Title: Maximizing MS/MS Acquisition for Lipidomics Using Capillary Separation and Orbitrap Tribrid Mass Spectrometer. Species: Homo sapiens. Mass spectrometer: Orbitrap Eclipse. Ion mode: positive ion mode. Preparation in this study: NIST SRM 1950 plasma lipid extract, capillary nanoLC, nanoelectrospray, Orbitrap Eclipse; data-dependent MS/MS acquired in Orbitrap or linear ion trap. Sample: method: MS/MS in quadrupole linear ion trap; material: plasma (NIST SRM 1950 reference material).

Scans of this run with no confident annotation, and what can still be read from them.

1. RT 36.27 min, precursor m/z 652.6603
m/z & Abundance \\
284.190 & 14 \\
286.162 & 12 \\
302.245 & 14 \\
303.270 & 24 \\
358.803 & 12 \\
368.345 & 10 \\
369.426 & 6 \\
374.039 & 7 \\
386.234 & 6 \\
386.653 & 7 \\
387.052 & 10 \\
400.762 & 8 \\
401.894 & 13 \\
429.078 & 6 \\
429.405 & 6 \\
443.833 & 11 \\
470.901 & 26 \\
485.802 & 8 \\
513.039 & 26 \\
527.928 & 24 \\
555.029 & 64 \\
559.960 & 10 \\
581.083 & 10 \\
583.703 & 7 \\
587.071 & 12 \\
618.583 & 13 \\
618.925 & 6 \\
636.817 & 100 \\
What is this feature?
Best ion formula, uncertain: C42H86NO3+. This scan alone may not settle the call. Some main peaks are unassigned, so the spectrum may be mixed.

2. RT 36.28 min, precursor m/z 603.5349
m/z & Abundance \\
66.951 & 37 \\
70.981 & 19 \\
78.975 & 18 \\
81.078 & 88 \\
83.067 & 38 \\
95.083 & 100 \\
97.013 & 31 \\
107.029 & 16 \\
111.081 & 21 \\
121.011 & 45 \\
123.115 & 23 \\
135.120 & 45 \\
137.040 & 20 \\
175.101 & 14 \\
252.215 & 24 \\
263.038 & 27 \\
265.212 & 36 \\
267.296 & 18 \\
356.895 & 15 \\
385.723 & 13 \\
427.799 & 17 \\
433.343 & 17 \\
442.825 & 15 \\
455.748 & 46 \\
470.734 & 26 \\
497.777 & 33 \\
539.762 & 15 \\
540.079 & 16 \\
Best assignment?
Best ion formula, uncertain: C39H71O4+.

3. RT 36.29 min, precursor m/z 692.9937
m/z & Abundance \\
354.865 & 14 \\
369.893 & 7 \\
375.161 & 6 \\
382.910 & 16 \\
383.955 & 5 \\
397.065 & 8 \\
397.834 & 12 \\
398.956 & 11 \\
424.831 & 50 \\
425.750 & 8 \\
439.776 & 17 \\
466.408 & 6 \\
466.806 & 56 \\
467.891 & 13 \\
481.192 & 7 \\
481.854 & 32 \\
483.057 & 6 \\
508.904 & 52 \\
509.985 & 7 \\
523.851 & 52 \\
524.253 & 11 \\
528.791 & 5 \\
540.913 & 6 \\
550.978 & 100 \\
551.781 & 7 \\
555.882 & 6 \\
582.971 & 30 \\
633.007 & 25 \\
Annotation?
Reads as inorganic or metal-containing ion.

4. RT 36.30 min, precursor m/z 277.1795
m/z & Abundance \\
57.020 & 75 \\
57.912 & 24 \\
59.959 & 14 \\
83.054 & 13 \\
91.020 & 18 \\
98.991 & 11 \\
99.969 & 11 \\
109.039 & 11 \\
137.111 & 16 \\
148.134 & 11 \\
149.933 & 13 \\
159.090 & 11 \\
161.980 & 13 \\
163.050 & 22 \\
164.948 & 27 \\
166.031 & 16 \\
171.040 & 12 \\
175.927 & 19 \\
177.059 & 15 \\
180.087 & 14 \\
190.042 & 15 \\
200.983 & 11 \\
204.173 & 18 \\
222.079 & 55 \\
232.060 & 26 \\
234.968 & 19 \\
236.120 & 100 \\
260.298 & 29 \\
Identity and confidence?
Best ion formula, uncertain: C17H25O3+. This ion alone may not settle the call. Some main peaks are unassigned, so the spectrum may be mixed.

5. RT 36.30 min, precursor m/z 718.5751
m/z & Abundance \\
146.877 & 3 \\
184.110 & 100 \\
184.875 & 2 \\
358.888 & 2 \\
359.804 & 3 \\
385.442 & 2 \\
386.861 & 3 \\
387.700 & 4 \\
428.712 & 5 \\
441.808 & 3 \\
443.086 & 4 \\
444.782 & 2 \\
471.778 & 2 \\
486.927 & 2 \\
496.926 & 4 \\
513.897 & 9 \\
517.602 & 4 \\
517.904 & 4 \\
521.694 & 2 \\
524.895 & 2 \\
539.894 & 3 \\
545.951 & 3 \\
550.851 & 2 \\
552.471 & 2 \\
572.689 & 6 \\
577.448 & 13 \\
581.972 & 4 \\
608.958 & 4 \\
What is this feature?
Best ion formula, uncertain: C40H81NO7P+. Likely class: Glycerophospholipids.
Assigned peaks: m/z 184.110 C6H19NO3P+

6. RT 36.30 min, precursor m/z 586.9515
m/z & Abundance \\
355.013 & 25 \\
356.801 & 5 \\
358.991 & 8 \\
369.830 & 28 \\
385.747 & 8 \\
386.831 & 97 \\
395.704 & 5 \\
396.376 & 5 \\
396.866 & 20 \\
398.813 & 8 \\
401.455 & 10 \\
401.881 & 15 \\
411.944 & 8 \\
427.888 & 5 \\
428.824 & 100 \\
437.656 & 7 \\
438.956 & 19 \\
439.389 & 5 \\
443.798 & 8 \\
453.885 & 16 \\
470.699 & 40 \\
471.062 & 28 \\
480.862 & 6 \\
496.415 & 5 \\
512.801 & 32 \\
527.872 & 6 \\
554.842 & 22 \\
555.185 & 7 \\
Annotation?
Reads as inorganic or metal-containing ion.

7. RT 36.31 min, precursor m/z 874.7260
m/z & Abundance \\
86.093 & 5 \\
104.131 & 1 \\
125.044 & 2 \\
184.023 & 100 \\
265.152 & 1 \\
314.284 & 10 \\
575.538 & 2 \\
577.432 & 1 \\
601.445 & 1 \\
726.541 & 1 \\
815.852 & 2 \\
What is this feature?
Best ion formula, uncertain: C50H101NO8P+.
Assigned peaks: m/z 184.023 C7H6NO5+ | m/z 314.284 C22H36N+

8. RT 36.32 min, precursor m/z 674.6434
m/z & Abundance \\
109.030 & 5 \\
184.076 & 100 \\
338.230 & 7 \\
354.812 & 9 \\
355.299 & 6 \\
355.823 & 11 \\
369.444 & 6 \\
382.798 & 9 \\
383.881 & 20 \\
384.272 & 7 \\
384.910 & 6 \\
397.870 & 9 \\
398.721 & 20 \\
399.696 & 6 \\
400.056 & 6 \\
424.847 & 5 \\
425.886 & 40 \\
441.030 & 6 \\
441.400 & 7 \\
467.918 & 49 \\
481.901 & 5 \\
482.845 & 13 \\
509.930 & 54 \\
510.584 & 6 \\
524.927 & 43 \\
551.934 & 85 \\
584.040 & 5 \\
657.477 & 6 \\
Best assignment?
Reads as inorganic or metal-containing ion.

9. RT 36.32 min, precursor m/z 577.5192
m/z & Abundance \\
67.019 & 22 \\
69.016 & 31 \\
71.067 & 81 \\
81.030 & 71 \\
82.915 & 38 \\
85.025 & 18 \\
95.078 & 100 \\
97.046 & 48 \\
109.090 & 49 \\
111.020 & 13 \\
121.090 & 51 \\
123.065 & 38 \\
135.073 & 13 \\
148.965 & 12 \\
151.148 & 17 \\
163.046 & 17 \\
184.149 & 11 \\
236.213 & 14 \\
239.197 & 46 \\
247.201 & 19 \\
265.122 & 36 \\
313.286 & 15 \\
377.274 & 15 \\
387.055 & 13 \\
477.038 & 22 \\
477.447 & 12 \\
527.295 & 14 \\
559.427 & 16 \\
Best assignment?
Unknown.

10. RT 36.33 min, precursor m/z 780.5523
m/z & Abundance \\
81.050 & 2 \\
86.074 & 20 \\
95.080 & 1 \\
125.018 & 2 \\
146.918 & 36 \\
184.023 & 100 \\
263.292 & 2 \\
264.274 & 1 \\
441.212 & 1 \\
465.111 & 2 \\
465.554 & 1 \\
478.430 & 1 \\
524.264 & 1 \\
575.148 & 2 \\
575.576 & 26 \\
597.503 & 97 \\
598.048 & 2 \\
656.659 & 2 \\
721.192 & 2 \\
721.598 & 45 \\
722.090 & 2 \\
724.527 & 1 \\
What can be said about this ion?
Likely the lipid PC 36:5 (C44H78NO8P, [M+H]+). This scan alone may not settle the call.
Assigned peaks: m/z 184.023 C7H6NO5+ | m/z 575.576 C39H75O2+ | m/z 597.503 C43H65O+

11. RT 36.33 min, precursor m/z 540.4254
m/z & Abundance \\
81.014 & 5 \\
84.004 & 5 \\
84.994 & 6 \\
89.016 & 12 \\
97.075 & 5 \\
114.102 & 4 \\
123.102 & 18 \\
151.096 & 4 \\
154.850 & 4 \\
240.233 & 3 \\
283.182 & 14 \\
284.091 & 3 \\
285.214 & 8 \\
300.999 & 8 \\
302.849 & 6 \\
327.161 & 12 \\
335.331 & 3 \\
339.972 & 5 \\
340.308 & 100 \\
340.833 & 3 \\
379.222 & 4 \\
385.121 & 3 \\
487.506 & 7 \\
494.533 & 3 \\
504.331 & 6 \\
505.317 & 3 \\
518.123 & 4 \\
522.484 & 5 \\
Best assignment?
Best ion formula, uncertain: C31H58NO6+. This scan alone may not settle the call.

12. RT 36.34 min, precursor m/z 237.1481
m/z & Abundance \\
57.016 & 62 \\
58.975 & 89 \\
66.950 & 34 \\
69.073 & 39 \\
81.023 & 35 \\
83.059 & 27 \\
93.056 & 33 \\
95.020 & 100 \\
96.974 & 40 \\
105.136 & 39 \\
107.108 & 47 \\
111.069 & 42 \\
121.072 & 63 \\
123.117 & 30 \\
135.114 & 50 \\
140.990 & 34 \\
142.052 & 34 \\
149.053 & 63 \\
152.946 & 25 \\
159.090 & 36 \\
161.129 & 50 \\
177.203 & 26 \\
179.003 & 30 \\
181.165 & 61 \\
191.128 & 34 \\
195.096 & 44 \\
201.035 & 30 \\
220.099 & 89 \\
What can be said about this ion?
No confident match or formula.

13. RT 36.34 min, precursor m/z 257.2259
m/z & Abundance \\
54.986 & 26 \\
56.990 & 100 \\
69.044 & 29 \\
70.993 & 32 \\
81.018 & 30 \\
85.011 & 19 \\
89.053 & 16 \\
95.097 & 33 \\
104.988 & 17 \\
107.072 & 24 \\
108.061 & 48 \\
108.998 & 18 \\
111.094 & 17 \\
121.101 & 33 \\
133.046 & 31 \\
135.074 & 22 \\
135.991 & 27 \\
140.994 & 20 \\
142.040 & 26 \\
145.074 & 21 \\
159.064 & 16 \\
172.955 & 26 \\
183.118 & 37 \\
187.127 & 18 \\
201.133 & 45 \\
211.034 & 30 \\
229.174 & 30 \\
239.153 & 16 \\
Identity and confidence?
Not annotated.

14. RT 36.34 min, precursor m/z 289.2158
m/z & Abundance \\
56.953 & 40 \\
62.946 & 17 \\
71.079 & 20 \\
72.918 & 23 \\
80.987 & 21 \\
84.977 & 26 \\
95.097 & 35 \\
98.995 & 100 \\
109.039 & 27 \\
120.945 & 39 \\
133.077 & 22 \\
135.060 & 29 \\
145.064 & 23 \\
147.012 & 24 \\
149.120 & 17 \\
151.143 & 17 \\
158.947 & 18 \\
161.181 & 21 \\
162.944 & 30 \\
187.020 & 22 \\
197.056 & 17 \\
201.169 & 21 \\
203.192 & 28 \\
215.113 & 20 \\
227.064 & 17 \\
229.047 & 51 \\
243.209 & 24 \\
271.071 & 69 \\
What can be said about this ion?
Neutral losses: CH2O2 to 243.209.

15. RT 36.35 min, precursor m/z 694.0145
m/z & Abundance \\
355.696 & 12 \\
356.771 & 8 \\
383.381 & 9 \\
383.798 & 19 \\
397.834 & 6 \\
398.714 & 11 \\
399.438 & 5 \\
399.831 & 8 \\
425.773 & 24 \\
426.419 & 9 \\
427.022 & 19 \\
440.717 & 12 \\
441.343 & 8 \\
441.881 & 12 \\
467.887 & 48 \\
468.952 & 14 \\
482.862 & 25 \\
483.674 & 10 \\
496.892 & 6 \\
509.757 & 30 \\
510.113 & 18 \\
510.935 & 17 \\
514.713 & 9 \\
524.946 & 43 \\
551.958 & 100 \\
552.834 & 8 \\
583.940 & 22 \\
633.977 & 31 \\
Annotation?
Reads as inorganic or metal-containing ion.

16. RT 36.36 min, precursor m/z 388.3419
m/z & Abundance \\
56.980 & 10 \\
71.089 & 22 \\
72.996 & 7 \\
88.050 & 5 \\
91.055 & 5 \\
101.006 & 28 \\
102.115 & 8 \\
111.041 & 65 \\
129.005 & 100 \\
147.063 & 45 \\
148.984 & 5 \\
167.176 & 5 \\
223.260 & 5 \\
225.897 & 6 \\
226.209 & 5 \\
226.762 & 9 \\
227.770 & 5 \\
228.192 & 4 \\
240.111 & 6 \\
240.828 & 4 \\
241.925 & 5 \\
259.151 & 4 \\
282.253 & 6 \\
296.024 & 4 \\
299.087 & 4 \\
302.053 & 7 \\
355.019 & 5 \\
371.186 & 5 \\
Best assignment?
Best ion formula, uncertain: C22H46NO4+. Some main peaks are unassigned, so the spectrum may be mixed.

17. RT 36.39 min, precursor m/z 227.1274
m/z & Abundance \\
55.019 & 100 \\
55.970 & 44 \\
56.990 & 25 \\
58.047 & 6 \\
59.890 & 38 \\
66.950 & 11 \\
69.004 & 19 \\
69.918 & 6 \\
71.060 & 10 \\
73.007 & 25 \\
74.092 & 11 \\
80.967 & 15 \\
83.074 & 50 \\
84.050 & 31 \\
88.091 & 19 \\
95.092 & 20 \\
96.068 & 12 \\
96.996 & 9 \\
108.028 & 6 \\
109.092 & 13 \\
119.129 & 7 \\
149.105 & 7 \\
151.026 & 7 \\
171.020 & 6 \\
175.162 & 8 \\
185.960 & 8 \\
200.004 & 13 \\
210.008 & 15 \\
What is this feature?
The ion is C12H19O4+. This scan alone may not settle the call. Some main peaks are unassigned, so the spectrum may be mixed.

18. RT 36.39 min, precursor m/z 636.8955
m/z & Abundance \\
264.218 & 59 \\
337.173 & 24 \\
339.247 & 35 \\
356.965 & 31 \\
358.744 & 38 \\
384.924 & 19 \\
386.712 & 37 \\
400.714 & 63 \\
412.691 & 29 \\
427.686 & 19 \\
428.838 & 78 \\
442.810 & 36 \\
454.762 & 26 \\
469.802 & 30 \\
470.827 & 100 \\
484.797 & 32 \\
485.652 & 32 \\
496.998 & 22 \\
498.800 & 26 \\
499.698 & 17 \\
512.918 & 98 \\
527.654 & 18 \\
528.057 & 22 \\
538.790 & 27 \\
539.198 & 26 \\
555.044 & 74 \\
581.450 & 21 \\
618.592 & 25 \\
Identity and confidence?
Reads as inorganic or metal-containing ion.

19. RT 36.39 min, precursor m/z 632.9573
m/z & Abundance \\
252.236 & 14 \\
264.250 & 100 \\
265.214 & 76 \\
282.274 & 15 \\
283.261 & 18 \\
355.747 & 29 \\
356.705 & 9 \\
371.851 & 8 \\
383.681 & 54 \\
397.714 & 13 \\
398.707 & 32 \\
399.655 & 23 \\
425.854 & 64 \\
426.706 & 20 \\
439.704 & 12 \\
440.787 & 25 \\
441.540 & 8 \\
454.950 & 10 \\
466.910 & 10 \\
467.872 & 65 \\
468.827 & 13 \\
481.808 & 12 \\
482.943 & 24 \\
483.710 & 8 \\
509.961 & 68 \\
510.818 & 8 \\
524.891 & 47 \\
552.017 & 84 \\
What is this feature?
Reads as inorganic or metal-containing ion.
